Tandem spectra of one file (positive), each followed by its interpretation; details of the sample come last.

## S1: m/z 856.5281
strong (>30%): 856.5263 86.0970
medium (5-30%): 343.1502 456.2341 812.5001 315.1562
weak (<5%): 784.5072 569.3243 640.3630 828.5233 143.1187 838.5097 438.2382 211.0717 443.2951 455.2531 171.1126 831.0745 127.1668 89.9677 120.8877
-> Small ions: 143.1187 C7H15N2O+, 86.0970 C5H12N+. Retention 8.7 min.

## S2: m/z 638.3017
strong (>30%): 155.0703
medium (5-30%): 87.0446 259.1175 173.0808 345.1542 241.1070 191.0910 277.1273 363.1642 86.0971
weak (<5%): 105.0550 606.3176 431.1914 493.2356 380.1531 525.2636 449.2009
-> [M+NH4]+ of C28H44O15, probably CC(O)CC(=O)OC(C)CC(=O)OC(C)CC(=O)OC(C)CC(=O)OC(C)CC(=O)OC(C)CC(=O)OC(C)CC(=O)O. Retention 8.8 min.
Ranked candidates for C28H44O15 [M+NH4]+: 0.75 CC(O)CC(=O)OC(C)CC(=O)OC(C)CC(=O)OC(C)CC(=O)OC(C)CC(=O)OC(C)CC(=O)OC(C)CC(=O)O; 0.25 not listed
Assigned peaks: 87.0446 C4H7O2+; 105.0550 C4H9O3+; 155.0703 C8H11O3+; 173.0808 C8H13O4+; 191.0910 C8H15O5+; 241.1070 C12H17O5+; 259.1175 C12H19O6+; 345.1542 C16H25O8+

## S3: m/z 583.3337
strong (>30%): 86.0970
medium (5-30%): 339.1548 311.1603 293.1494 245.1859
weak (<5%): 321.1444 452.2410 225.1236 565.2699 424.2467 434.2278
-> Small ions: 86.0970 C5H12N+. Formula candidates: C28H47N4O9+ 0.19. Retention 8.8 min.

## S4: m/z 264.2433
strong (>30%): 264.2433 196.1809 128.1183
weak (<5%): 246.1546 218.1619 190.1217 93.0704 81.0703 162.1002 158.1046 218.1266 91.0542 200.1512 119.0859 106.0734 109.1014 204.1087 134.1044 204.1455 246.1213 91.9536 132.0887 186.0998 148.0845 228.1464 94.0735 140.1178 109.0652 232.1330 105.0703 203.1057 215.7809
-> Likely formula C16H29N3 ([M+H]+, ion C16H30N3+). Retention 8.8 min.
Ranked candidates for C16H29N3 [M+H]+: 0.21 1,2,3-tris(3-methylbut-2-enyl)guanidine, CC(C)=CCN=C(NCC=C(C)C)NCC=C(C)C; 0.13 CC(C)=CCNC(=N)N(CC=C(C)C)CC=C(C)C (in silico); 0.66 not listed
Assigned peaks: 81.0703 C6H9+; 93.0704 C7H9+; 128.1183 C6H14N3+; 196.1809 C11H22N3+; 264.2433 C16H30N3+ (precursor)

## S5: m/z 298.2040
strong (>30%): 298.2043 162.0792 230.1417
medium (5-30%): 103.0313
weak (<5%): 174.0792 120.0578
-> Losses from the precursor: C5H8 to 230.1417. Formula candidates: C16H29ClN3+ 0.12. Retention 8.6 min.

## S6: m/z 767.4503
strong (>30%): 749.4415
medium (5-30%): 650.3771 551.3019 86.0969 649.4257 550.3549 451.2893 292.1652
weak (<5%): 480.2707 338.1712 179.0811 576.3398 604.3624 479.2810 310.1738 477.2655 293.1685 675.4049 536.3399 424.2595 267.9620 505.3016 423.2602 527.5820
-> Losses from the precursor: H2O to 749.4415. Small ions: 86.0969 C5H12N+. Retention 8.7 min.

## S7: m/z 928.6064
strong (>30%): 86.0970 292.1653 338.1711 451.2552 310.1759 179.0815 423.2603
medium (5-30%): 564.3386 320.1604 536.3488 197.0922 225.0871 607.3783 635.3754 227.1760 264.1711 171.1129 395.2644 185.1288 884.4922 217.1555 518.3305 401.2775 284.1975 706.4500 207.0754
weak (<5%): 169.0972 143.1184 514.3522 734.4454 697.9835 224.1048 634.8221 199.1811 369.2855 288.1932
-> Small ions: 171.1129 C8H15N2O2+, 86.0970 C5H12N+. Retention 8.7 min.

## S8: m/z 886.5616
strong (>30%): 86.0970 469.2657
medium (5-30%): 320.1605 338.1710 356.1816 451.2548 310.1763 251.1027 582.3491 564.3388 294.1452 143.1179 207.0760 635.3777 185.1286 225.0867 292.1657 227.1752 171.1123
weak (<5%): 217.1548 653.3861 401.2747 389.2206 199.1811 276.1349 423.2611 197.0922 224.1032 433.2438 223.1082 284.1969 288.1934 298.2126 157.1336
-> Small ions: 143.1179 C7H15N2O+, 86.0970 C5H12N+. Retention 8.7 min.

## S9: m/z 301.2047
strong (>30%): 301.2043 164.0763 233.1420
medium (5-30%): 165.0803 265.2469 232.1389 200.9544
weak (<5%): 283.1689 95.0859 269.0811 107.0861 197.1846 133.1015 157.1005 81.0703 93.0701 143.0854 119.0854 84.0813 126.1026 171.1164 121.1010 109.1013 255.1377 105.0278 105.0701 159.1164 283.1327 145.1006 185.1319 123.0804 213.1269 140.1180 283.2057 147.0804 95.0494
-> Losses from the precursor: C5H8 to 233.1420. Small ions: 126.1026 C6H12N3+, 121.1010 C9H13+, 109.1013 C8H13+, 107.0861 C8H11+, 95.0859 C7H11+, 93.0701 C7H9+, 84.0813 C5H10N+, 81.0703 C6H9+. Retention 8.7 min.

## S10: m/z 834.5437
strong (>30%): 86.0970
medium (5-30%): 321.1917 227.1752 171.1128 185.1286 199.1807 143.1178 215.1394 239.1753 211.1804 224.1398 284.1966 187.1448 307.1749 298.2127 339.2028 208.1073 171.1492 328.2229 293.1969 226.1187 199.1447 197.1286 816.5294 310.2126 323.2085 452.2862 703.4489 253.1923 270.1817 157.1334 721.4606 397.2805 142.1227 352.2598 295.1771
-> Small ions: 143.1178 C7H15N2O+, 142.1227 C8H16NO+, 86.0970 C5H12N+. Retention 8.7 min.

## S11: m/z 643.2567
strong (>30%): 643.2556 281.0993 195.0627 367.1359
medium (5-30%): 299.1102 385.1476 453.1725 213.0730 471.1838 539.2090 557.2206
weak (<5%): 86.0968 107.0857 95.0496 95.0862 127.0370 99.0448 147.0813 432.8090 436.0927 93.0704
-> [M+Na]+ of C28H44O15, probably CC(O)CC(=O)OC(C)CC(=O)OC(C)CC(=O)OC(C)CC(=O)OC(C)CC(=O)OC(C)CC(=O)OC(C)CC(=O)O. Likely class: Carboxylic acids and derivatives. Retention 8.8 min.
Ranked candidates for C28H44O15 [M+Na]+: 0.79 CC(O)CC(=O)OC(C)CC(=O)OC(C)CC(=O)OC(C)CC(=O)OC(C)CC(=O)OC(C)CC(=O)OC(C)CC(=O)O; 0.21 not listed
Assigned peaks: 195.0627 C8H12NaO4+; 213.0730 C8H14NaO5+; 281.0993 C12H18NaO6+; 299.1102 C12H20NaO7+; 367.1359 C16H24NaO8+; 385.1476 C16H26NaO9+; 453.1725 C20H30NaO10+; 471.1838 C20H32NaO11+; 557.2206 C24H38NaO13+; 643.2556 C28H44NaO15+ (precursor)

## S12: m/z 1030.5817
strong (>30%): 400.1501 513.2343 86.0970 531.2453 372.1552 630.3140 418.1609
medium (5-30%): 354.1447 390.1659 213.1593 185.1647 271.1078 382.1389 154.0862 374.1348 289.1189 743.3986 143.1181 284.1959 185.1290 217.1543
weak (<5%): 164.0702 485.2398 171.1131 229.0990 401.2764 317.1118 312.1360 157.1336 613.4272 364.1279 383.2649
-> Small ions: 154.0862 C8H12NO2+, 143.1181 C7H15N2O+, 86.0970 C5H12N+. Retention 8.7 min.

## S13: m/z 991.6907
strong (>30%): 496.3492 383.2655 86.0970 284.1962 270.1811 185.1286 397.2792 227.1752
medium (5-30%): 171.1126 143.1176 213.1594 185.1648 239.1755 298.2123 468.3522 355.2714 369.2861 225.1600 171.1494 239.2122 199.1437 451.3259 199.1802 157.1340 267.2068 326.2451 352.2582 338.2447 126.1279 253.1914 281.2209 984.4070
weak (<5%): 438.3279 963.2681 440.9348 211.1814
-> Likely formula C25H45N5O5 ([2M+H]+, ion C50H91N10O10+). Another ion of the same compound would help confirm this. Retention 8.6 min.
Assigned peaks: 86.0970 C5H12N+; 126.1279 C8H16N+; 143.1176 C7H15N2O+; 157.1340 C8H17N2O+; 171.1126 C8H15N2O2+; 171.1494 C9H19N2O+; 185.1286 C9H17N2O2+; 185.1648 C10H21N2O+; 199.1437 C10H19N2O2+; 199.1802 C11H23N2O+; 211.1814 C12H23N2O+; 213.1594 C11H21N2O2+; 225.1600 C12H21N2O2+; 227.1752 C12H23N2O2+; 239.1755 C13H23N2O2+; 239.2122 C14H27N2O+; 253.1914 C14H25N2O2+; 267.2068 C15H27N2O2+; 270.1811 C13H24N3O3+; 281.2209 C12H25N8+; 284.1962 C12H24N6O2+•; 298.2123 C15H28N3O3+; 326.2451 C17H32N3O3+; 338.2447 C18H32N3O3+; 352.2582 C15H30N9O+; 355.2714 C18H35N4O3+; 369.2861 C19H37N4O3+; 468.3522 C19H46N7O6+

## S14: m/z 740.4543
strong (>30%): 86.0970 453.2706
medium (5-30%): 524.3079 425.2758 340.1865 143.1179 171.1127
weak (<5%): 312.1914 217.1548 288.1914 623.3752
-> Small ions: 143.1179 C7H15N2O+, 86.0970 C5H12N+. Retention 8.6 min.

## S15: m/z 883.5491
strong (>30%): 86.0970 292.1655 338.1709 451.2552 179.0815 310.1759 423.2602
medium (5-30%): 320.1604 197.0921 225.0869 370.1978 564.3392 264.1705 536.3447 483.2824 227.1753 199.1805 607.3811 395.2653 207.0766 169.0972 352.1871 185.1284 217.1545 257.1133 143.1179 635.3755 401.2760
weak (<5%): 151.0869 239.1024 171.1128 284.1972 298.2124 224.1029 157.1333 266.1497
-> Small ions: 169.0972 C8H13N2O2+, 143.1179 C7H15N2O+, 86.0970 C5H12N+. Retention 8.6 min.

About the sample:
Source given for the study: environmental samples
MS platform: Q Exactive
Preparation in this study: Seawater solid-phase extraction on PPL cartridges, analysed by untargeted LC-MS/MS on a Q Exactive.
Extract: PPL solid-phase extraction
Material: coastal sea water DOM
Data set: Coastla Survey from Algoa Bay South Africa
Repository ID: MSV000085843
